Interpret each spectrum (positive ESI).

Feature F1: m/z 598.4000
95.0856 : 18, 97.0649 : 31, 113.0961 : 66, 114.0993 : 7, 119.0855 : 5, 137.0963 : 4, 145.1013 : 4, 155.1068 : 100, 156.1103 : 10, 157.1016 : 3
Small ions: 155.1068 C9H15O2+, 113.0961 C7H13O+, 97.0649 C6H9O+, 95.0856 C7H11+. It comes off at 11.2 min.

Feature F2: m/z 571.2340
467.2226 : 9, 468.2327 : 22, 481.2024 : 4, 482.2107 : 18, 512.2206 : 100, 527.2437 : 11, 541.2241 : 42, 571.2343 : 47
Losses from the precursor: CH2O to 541.2241, CO2 to 527.2437. Candidate ion formulas, none certain: C22H39N2O15+ (score 0.10, explains 93%). It comes off at 11.9 min.

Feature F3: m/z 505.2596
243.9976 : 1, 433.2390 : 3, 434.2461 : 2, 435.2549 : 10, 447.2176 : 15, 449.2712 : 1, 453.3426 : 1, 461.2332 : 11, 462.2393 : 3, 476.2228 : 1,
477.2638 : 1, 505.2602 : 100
Best ion formula, uncertain: C32H33N4O2+. (p = 0.51). It comes off at 11.9 min.
Peak formulas, by exact mass: 433.2390 C29H29N4+ loss of C3H4O2 | 435.2549 C29H31N4+ loss of C3H2O2 | 447.2176 C29H27N4O+ loss of C3H6O | 449.2712 C30H33N4+ loss of C2O2 | 461.2332 C30H29N4O+ loss of C2H4O | 477.2638 C31H33N4O+ loss of CO | 505.2602 C32H33N4O2+ (precursor)

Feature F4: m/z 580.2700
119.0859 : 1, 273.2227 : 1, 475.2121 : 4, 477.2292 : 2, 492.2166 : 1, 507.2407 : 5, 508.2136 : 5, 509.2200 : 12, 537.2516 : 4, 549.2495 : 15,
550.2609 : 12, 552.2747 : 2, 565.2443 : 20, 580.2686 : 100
Losses from the precursor: CH2O to 550.2609. Candidate ion formulas, none certain: C36H38NO6+ (score 0.57, explains 86%). Assuming C36H38NO6+: fragments: 552.2747 C35H38NO5+, 550.2609 C35H36NO5+, 508.2136 C32H30NO5+, 492.2166 C32H30NO4+, 477.2292 C29H33O6+, 475.2121 C29H31O6+, 273.2227 C19H29O+, 119.0859 C9H11+. It comes off at 11.6 min.

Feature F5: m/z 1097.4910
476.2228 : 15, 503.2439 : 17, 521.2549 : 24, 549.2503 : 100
Ion formula C66H65N8O8+; adduct and structure open. This ion alone may not settle the call. Much of the strong signal is not assigned to this ion. It comes off at 11.5 min.

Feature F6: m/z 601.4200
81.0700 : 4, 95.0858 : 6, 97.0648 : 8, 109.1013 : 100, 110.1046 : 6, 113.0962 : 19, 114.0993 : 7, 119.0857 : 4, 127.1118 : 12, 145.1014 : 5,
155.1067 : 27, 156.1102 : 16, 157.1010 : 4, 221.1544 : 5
Small ions: 113.0962 C7H13O+, 109.1013 C8H13+, 97.0648 C6H9O+, 95.0858 C7H11+. Candidate ion formulas, none certain: C35H57N2O6+ (score 0.09, explains 75%). It comes off at 11.2 min.

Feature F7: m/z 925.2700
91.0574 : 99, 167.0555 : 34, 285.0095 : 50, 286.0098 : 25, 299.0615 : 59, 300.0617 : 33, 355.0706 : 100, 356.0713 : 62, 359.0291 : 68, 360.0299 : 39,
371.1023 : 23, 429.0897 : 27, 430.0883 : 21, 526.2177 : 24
Reads as siloxane background ion. (p = 0.95). It comes off at 11.6 min.

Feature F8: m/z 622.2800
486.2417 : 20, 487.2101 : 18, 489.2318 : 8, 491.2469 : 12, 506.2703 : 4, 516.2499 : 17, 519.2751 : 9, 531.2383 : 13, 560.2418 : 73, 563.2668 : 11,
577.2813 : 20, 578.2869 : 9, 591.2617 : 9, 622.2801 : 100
Candidate ion formulas, none certain: C38H40NO7+ (score 0.41, explains 91%). It comes off at 11.0 min.

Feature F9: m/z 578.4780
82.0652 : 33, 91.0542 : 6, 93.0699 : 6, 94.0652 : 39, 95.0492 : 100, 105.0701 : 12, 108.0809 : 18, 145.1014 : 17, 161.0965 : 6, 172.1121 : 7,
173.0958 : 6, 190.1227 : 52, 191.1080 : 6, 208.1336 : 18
Candidate ion formulas, none certain: C35H64NO5+ (score 0.89, explains 94%). Assuming C35H64NO5+: assigned ions: 208.1336 C12H18NO2+, 190.1227 C12H16NO+, 173.0958 C12H13O+, 172.1121 C12H14N+, 161.0965 C11H13O+, 145.1014 C11H13+, 105.0701 C8H9+, 95.0492 C6H7O+, 93.0699 C7H9+, 91.0542 C7H7+. It comes off at 12.7 min.

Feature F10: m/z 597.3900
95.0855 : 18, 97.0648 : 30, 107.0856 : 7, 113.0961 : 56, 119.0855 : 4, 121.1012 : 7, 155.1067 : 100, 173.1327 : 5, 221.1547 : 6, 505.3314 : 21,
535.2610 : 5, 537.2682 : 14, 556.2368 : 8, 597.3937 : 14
Small ions: 155.1067 C9H15O2+, 121.1012 C9H13+, 113.0961 C7H13O+, 107.0856 C8H11+, 97.0648 C6H9O+, 95.0855 C7H11+. Candidate ion formulas, none certain: C35H53N2O6+ (score 0.11, explains 87%). It comes off at 11.4 min.

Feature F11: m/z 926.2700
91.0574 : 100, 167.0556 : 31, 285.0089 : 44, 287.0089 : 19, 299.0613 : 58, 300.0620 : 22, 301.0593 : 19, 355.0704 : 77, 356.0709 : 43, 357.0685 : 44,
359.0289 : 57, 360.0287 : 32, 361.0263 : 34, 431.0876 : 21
Reads as siloxane background ion. (p = 0.95). It comes off at 11.6 min.

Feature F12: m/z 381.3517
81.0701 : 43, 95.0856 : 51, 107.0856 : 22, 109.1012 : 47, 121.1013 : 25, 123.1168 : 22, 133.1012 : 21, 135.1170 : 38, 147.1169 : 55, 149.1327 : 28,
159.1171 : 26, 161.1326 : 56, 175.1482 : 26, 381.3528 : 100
C28H45+; most likely C28H46O as [M+H-H2O]+. No structure assigned. Class: Steroids and steroid derivatives. (p = 0.71). It comes off at 12.3 min.
Peak formulas, by exact mass: 81.0701 C6H9+ | 95.0856 C7H11+ | 107.0856 C8H11+ | 109.1012 C8H13+ | 121.1013 C9H13+ | 123.1168 C9H15+ | 133.1012 C10H13+ | 135.1170 C10H15+ | 147.1169 C11H15+ | 149.1327 C11H17+ | 159.1171 C12H15+ | 161.1326 C12H17+ | 175.1482 C13H19+ | 381.3528 C28H45+ (precursor)
Structure candidates for C28H46O [M+H-H2O]+, most likely first: 0.12 24-Methylenecholesterol, C=C(CCC(C)C1CCC2C3CC=C4CC(O)CCC4(C)C3CCC12C)C(C)C | 0.88 not listed

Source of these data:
Source given for the study: environmental samples
Mass spectrometer: Q Exactive
Study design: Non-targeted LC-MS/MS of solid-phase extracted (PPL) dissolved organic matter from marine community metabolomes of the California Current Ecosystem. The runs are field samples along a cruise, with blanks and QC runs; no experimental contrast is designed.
This injection: material: seawater dissolved organic matter; extract: PPL solid-phase extraction, methanol elution; method: C18 reverse phase, positive ESI, Q Exactive
Project: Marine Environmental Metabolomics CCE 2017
